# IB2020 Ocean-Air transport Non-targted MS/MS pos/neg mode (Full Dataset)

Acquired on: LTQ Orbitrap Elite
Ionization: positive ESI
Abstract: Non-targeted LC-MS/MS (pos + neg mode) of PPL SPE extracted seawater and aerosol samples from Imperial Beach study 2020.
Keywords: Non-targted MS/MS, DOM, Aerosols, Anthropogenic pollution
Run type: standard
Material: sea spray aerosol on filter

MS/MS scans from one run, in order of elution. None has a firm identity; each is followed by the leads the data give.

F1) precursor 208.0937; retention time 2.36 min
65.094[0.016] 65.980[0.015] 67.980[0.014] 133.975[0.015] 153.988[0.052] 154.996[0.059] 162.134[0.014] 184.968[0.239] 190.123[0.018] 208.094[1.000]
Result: Composition C9H15NNaO3+; not identified further. This ion alone may not settle the call.

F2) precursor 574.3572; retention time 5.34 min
113.059[0.239](C6H9O2+) 123.080[1.000](C8H11O+) 137.095[0.180](C9H13O+) 153.090[0.197](C9H13O2+) 174.112[0.185](C8H16NO3+) 177.126[0.142](C12H17O+) 192.122[0.187](C8H18NO4+) 233.153[0.139](C15H21O2+) 245.187[0.125] 289.179[0.317](C18H25O3+) 307.188[0.200](C18H27O4+) 347.221[0.219] 365.230[0.153] 556.344[0.342](C29H50NO9+ loss of H2O)
Result: C29H52NO10+; most likely C29H51NO10 as [M+H]+. No structure assigned.

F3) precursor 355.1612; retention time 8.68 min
204.062[1.000](C9H11NNaO3+ loss of C9H13NO) 271.068[0.174](C12H12N2NaO4+ loss of C6H12) 355.163[0.056](C18H24N2NaO4+ precursor)
Result: [M+Na]+ of C18H24N2O4, probably Isoxaben, CCC(C)(CC)c1cc(NC(=O)c2c(OC)cccc2OC)on1. Likely class: Benzene and substituted derivatives. This scan alone may not settle the call.
Candidates for C18H24N2O4 [M+Na]+, with the chance of each: Isoxaben, CCC(C)(CC)c1cc(NC(=O)c2c(OC)cccc2OC)on1 (84%); other (16%)

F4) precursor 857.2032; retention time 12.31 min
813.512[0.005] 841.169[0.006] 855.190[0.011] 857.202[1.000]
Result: Best ion formula, uncertain: C45H38NaO16+.
